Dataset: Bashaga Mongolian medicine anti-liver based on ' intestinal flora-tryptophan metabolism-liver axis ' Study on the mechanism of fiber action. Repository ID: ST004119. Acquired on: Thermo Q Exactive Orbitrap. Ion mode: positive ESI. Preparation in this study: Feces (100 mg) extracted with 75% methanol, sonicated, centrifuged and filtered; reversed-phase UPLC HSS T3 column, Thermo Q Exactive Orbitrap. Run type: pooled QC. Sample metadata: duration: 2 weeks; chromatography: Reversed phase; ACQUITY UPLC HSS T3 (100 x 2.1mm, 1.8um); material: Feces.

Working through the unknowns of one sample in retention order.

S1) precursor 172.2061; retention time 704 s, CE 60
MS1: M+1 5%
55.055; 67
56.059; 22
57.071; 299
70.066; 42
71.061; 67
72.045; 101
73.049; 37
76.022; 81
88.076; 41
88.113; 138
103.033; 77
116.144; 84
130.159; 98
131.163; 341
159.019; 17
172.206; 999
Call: Ion C11H26N+, likely [M+H]+ of C11H25N; structure open.

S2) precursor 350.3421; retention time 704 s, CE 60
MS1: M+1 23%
55.055; 971 <C4H7+>
57.071; 197 <C4H9+>
67.055; 430 <C5H7+>
69.071; 564 <C5H9+>
71.086; 599 <C5H11+>
73.029; 191
79.055; 139 <C6H7+>
81.071; 417 <C6H9+>
83.086; 133 <C6H11+>
88.113; 999 <C5H14N+>
93.070; 124 <C7H9+>
95.086; 358 <C7H11+>
105.071; 99 <C8H9+>
109.101; 109 <C8H13+>
170.154; 113 <C10H20NO+>
236.879; 96
350.341; 98 <C23H44NO+ precursor>
Call: Likely amylamine-C18:2, CCCCCC=CCC=CCCCCCCCC(=O)NCCCCC or a close isomer (C23H43NO, [M+H]+). Likely class: Fatty Acyls. Confidence 0.85.
Possible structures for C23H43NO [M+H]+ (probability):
  amylamine-C18:2, CCCCCC=CCC=CCCCCCCCC(=O)NCCCCC (0.35)
  something else (0.65)

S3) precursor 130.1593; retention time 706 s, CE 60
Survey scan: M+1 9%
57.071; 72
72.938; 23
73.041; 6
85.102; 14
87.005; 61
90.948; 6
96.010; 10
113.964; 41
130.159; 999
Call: Ion formula probably C8H20N+.

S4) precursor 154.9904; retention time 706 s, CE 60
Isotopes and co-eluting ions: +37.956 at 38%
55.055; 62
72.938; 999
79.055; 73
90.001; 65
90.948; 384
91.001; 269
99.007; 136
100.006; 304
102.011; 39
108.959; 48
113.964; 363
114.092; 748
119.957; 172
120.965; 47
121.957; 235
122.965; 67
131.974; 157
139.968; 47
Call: Likely inorganic or metal-containing ion. Confidence 0.80.

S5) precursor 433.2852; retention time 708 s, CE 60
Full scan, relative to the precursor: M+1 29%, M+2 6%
144.081; 292 <C10H10N+>
145.089; 214 <C10H11N+•>
158.097; 210 <C11H12N+>
159.092; 250 <C10H11N2+>
172.076; 312 <C11H10NO+>
173.084; 718 <C11H11NO+•>
174.092; 324 <C11H12NO+>
188.094; 373
188.107; 999 <C12H14NO+>
202.123; 222 <C13H16NO+>
203.118; 415
216.140; 652 <C14H18NO+>
231.150; 495 <C14H19N2O+>
333.160; 209
375.207; 517
377.223; 319
418.258; 489
433.285; 574 <C28H37N2O2+ precursor>
Call: [M+H]+ of C28H36N2O2, probably CCOc1ccc2c(c1)C(C)=CC(C)(C)N2c1cc(OCC)cc2c1NC(C)(C)C=C2C. Confidence 0.73.
Possible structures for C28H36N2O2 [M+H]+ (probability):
  CCOc1ccc2c(c1)C(C)=CC(C)(C)N2c1cc(OCC)cc2c1NC(C)(C)C=C2C (0.73)
  something else (0.27)

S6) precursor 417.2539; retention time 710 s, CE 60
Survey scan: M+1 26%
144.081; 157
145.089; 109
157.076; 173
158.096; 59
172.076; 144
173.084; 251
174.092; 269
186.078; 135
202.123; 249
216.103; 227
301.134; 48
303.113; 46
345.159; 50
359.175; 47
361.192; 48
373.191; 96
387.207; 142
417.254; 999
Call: Precursor loses C4H8 to 361.192. No confident formula. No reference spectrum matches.

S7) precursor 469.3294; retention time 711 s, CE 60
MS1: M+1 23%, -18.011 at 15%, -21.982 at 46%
55.055; 26
57.071; 31
59.050; 37
67.055; 24
73.029; 121 <C3H5O2+>
81.071; 44 <C6H9+>
87.045; 58 <C4H7O2+>
104.993; 31
105.071; 38
107.086; 30
119.086; 30
187.037; 999 <C9H8NaO3+>
469.327; 57 <C28H46NaO4+ precursor>
Call: Ion formula probably C28H46NaO4+. This ion alone may not settle the call. Confidence 0.70.

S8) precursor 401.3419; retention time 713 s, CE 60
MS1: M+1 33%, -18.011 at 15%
55.055; 635 <C4H7+>
57.071; 347 <C4H9+>
67.055; 717 <C5H7+>
69.071; 413 <C5H9+>
79.055; 653 <C6H7+>
81.071; 712 <C6H9+>
91.055; 791 <C7H7+>
93.071; 805 <C7H9+>
95.086; 841 <C7H11+>
105.070; 898 <C8H9+>
107.086; 453 <C8H11+>
109.102; 370 <C8H13+>
119.086; 329 <C9H11+>
121.101; 304 <C9H13+>
131.086; 362 <C10H11+>
133.101; 295 <C10H13+>
365.320; 322
383.330; 999
Call: The ion is C27H45O2+. Likely class: Steroids and steroid derivatives. Confidence 1.00.
Possible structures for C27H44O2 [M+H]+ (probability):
  alfacalcidol, C=C1C(=CC=C2CCCC3(C)C2CCC3C(C)CCCC(C)C)CC(O)CC1O (0.20)
  Calcidiol, C=C1CCC(O)CC1=CC=C1CCCC2(C)C1CCC2C(C)CCCC(C)(C)O (0.09)
  C=C1C(=CC=C2CCCC3(C)C2CCC3C(C)CCCC(C)(C)O)CCCC1O (0.06)
  C=C1CC(O)C(O)CC1=CC=C1CCCC2(C)C1CCC2C(C)CCCC(C)C (0.06)
  something else (0.59)

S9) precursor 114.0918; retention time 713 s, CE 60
55.019; 12 <C3H3O+ (C3H9N lost)>
55.055; 198 <C4H7+ (C2H5NO lost)>
56.050; 8
58.066; 9 <C3H8N+ (C3H4O lost)>
67.055; 21 <C5H7+ (CH5NO lost)>
68.050; 13 <C4H6N+ (C2H6O lost)>
69.071; 136 <C5H9+ (CH3NO lost)>
71.050; 8
72.082; 23 <C4H10N+ (C2H2O lost)>
74.061; 103 <C3H8NO+ (C3H4 lost)>
74.097; 24
79.055; 160 <C6H7+ (H2O + NH3 lost)>
83.086; 14
86.097; 10 <C5H12N+ (CO lost)>
96.081; 78 <C6H10N+ (H2O lost)>
97.065; 23 <C6H9O+ (NH3 lost)>
103.865; 5
114.092; 999 <C6H12NO+ precursor>
Call: [M+H]+ of C6H11NO, probably Caprolactam, OC1=NCCCCC1. Confidence 0.70. The spectrum may be mixed.
Possible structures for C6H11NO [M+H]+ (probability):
  Caprolactam, OC1=NCCCCC1 (0.70)
  Cyclohexanone oxime, ON=C1CCCCC1 (0.07)
  something else (0.23)

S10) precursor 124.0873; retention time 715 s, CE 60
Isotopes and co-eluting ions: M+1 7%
56.050; 17 <C3H6N+ (C3H4N2 lost)>
83.057; 9
83.061; 65 <C4H7N2+ (C2H3N lost)>
124.087; 999 <C6H10N3+ precursor>
Call: Ion formula probably C6H10N3+. Confidence 0.90.

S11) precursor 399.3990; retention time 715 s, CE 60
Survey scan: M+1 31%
55.055; 511 <C4H7+>
67.055; 885 <C5H7+>
69.071; 459 <C5H9+>
79.055; 433 <C6H7+>
81.071; 946 <C6H9+>
91.055; 452 <C7H7+>
93.070; 366 <C7H9+>
95.086; 935 <C7H11+>
105.070; 339 <C8H9+>
107.086; 274 <C8H11+>
109.102; 457 <C8H13+>
117.070; 237 <C9H9+>
121.102; 257 <C9H13+>
145.102; 261 <C11H13+>
158.073; 268
173.096; 999
175.112; 248
191.107; 690
Call: Ion formula probably C29H51+. Confidence 0.54.

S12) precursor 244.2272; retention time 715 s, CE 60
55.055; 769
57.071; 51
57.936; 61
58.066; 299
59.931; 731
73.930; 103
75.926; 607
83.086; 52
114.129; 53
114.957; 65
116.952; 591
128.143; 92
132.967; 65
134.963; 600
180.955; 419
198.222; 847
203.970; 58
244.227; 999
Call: Ion C14H30NO2+, likely [M+H]+ of C14H29NO2; structure open. Some main peaks are unassigned, so the spectrum may be mixed.

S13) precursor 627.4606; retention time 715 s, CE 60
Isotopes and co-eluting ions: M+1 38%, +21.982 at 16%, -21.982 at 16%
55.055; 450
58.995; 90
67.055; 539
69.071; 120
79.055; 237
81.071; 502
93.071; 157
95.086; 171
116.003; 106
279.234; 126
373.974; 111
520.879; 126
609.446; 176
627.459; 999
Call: Low-mass fragments fit 95.086 C7H11+, 93.071 C7H9+, 81.071 C6H9+, 79.055 C6H7+, 69.071 C5H9+. No confident formula. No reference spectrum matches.

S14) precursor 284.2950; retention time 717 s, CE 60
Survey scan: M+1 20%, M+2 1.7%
55.055; 24 <C4H7+>
57.071; 163 <C4H9+>
69.071; 10 <C5H9+>
71.073; 6
71.086; 30 <C5H11+>
72.045; 171 <C3H6NO+>
85.102; 6
87.069; 8
100.076; 38 <C5H10NO+>
102.092; 40 <C5H12NO+>
116.107; 63 <C6H14NO+>
130.123; 18 <C7H16NO+>
284.295; 999 <C18H38NO+ precursor>
Call: [M+H]+ of C18H37NO; a weak lead is N,N-dimethylhexadecanamide, CCCCCCCCCCCCCCCC(=O)N(C)C or something close to it. Likely class: Fatty Acyls. Confidence 0.63.
Possible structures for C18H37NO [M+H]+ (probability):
  N,N-dimethylhexadecanamide, CCCCCCCCCCCCCCCC(=O)N(C)C (0.63)
  something else (0.37)

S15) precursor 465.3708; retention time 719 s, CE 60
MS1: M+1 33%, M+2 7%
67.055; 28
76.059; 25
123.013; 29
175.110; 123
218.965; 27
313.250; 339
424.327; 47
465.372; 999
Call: Ion formula probably C30H50NaO2+. This scan alone may not settle the call.

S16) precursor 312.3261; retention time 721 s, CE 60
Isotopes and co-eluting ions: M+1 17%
55.055; 61 <C4H7+>
57.034; 12 <C3H5O+>
57.071; 267 <C4H9+>
60.045; 15 <C2H6NO+>
69.071; 23 <C5H9+>
71.086; 25 <C5H11+>
74.061; 62 <C3H8NO+>
81.070; 20 <C6H9+>
88.076; 153 <C4H10NO+>
98.985; 23
102.092; 64 <C5H12NO+>
116.108; 18 <C6H14NO+>
126.990; 12
159.842; 14
256.264; 209
312.326; 999 <C20H42NO+ precursor>
Call: [M+H]+ of C20H41NO; a weak lead is N-(4-methylpentyl)tetradecanamide, CCCCCCCCCCCCCC(=O)NCCCC(C)C or something close to it. Likely class: Fatty Acyls. Confidence 0.52.

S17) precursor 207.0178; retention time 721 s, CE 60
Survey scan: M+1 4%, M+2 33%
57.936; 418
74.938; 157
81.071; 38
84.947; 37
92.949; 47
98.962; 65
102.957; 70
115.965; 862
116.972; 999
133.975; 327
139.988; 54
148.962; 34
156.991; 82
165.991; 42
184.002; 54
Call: Likely inorganic or metal-containing ion. Confidence 0.80.

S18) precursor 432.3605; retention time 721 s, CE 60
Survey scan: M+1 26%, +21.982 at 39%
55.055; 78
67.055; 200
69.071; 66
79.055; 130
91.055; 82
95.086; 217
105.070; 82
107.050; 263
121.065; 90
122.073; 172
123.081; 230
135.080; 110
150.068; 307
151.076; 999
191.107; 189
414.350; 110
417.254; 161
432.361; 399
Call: Low-mass fragments fit 123.081 C8H11O+, 121.065 C8H9O+, 107.050 C7H7O+, 105.070 C8H9+, 95.086 C7H11+, 91.055 C7H7+, 79.055 C6H7+, 69.071 C5H9+. No confident formula. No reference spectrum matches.

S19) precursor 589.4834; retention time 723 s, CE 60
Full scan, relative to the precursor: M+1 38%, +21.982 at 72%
55.019; 104 <C3H3O+>
55.055; 316 <C4H7+>
67.055; 999 <C5H7+>
69.071; 229 <C5H9+>
79.055; 450 <C6H7+>
81.071; 956 <C6H9+>
83.086; 73 <C6H11+>
91.055; 362 <C7H7+>
93.071; 348 <C7H9+>
95.050; 58 <C6H7O+>
95.086; 453 <C7H11+>
105.070; 226 <C8H9+>
107.086; 78 <C8H11+>
109.102; 162 <C8H13+>
119.086; 61 <C9H11+>
121.101; 165 <C9H13+>
131.086; 62 <C10H11+>
177.055; 107 <C10H9O3+>
Call: Ion formula probably C37H65O5+. Confidence 0.62.
Possible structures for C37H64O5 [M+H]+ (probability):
  CCCCCCCCCCC1OC1CCC1OC1CCC1OC1CCCCCCCCCCCCC1=CC(C)OC1=O (0.11)
  something else (0.89)

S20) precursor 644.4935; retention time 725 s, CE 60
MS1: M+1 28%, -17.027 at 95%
55.055; 160 <C4H7+>
57.071; 870 <C4H9+>
59.050; 297 <C3H7O+>
67.061; 130
71.086; 209 <C5H11+>
73.029; 686 <C3H5O2+>
82.894; 128
83.870; 125
87.045; 687 <C4H7O2+>
89.061; 999 <C4H9O2+>
115.999; 128
133.086; 187 <C6H13O3+>
644.485; 243
Call: Ion C32H70NO11+, likely [M+NH4]+ of C32H66O11; structure open. Confidence 0.76.
Possible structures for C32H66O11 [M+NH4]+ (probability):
  CCCCCCCCCCCCOCCOCCOCCOCCOCCOCCOCCOCCOCCOCCO (0.62)
  something else (0.38)

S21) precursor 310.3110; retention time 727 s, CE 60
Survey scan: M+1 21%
55.055; 142 <C4H7+>
57.071; 48 <C4H9+>
69.071; 66 <C5H9+>
72.045; 999 <C3H6NO+>
100.076; 73 <C5H10NO+>
114.092; 45 <C6H12NO+>
128.107; 21
310.310; 274 <C20H40NO+ precursor>
Call: Probably FA 18:1 amide of dimethylamine, C20H39NO, as [M+H]+. Confidence 0.71.

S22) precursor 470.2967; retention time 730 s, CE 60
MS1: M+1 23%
59.050; 729 <C3H7O+>
73.029; 506 <C3H5O2+>
74.011; 33
81.071; 47 <C6H9+>
87.045; 999 <C4H7O2+>
89.060; 58 <C4H9O2+>
101.921; 35
134.152; 39
Call: Ion formula probably C21H44NO10+. Confidence 0.57.

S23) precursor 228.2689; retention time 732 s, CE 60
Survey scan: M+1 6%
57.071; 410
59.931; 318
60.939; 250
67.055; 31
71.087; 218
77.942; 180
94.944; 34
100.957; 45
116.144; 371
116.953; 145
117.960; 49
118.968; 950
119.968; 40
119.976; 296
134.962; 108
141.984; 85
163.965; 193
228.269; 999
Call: Ion formula probably C15H34N+. Some main peaks are unassigned, so the spectrum may be mixed.

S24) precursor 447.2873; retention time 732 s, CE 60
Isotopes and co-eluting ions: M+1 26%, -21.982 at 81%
59.050; 33 <C3H7O+>
59.945; 20
81.071; 27 <C6H9+>
107.967; 136
188.045; 124 <C9H9NaO3+•>
243.100; 33 <C13H16NaO3+>
290.908; 28
293.303; 26
447.291; 999 <C28H40NaO3+ precursor>
Call: Ion C28H40NaO3+, likely [M+Na]+ of C28H40O3; structure open. Likely class: Prenol lipids. This ion alone may not settle the call. Confidence 0.86.

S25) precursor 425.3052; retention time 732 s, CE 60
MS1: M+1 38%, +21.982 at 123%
53.040; 83 <C4H5+>
55.055; 190 <C4H7+>
67.055; 313 <C5H7+>
69.071; 261 <C5H9+>
79.055; 323 <C6H7+>
81.071; 999 <C6H9+>
91.055; 185 <C7H7+>
93.071; 356 <C7H9+>
95.050; 90 <C6H7O+>
95.086; 394 <C7H11+>
105.070; 188 <C8H9+>
107.086; 181 <C8H11+>
109.102; 167 <C8H13+>
119.086; 116 <C9H11+>
121.101; 122 <C9H13+>
123.117; 100 <C9H15+>
135.117; 75 <C10H15+>
167.071; 355 <C9H11O3+>
Call: Ion C28H41O3+, likely [M+H]+ of C28H40O3; structure open. Likely class: Prenol lipids. Confidence 0.89.
Possible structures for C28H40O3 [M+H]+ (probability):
  COC1=CC(=O)C(C)=C(CC=C(C)CCC=C(C)CCC=C(C)CCC=C(C)C)C1=O (0.45)
  COC1=CC(=O)C(CC=C(C)CCC=C(C)CCC=C(C)CCC=C(C)C)=C(C)C1=O (in silico) (0.03)
  something else (0.52)
